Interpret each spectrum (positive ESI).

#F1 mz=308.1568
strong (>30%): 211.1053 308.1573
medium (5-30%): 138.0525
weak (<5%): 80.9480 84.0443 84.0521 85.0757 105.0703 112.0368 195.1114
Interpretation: C13H23N3NaO4+; most likely C13H23N3O4 as [M+Na]+. No structure assigned. (p = 0.79). Retention 0.8 min.
Possible structures for C13H23N3O4 [M+Na]+ (probability): Ala-Val-Pro, CC(N)C(=O)NC(C(=O)N1CCCC1C(=O)O)C(C)C, p=49%; none of these, p=51%
Peak formulas, by exact mass: 308.1573 C13H23N3NaO4+ precursor; 211.1053 C8H16N2NaO3+ (C5H7NO lost); 195.1114 C8H16N2NaO2+ (C5H7NO2 lost); 138.0525 C5H9NNaO2+ (C8H14N2O2 lost); 112.0368 C3H7NNaO2+ (C10H16N2O2 lost); 84.0443 C4H6NO+

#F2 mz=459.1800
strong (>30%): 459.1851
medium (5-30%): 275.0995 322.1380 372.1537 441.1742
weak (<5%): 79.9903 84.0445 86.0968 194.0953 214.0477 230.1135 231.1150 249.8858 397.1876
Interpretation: Fragments with one fitting formula: 86.0968 C5H12N+, 84.0445 C4H6NO+. Retention 0.8 min.

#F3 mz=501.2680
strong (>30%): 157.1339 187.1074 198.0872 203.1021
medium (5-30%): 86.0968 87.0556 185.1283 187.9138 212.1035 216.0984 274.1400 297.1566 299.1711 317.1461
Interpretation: C21H37N6O8+; most likely C21H36N6O8 as [M+H]+. No structure assigned. (p = 0.76). Retention 0.8 min.
Peak formulas, by exact mass: 317.1461 C12H21N4O6+ (C9H16N2O2 lost); 297.1566 C13H21N4O4+; 274.1400 C11H20N3O5+; 216.0984 C8H14N3O4+; 212.1035 C9H14N3O3+; 203.1021 C8H15N2O4+; 198.0872 C8H12N3O3+; 187.1074 C8H15N2O3+; 185.1283 C9H17N2O2+; 157.1339 C8H17N2O+; 87.0556 C3H7N2O+; 86.0968 C5H12N+

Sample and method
The study covers: Pseudomonas, Bacillus
MS platform: Q Exactive
Preparation in this study: Agar sections from petri dish cultures on LB; UHPLC C18 Kinetex column, water/acetonitrile with 0.1% formic acid gradient; Q Exactive positive mode data-dependent MS/MS.
Study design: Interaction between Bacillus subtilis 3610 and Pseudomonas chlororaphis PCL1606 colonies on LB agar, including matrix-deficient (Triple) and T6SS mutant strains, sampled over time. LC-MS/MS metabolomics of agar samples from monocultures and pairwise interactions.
Medium: LB agar
Time: 24 h
Title: Pseud Bac timecourse 2
MassIVE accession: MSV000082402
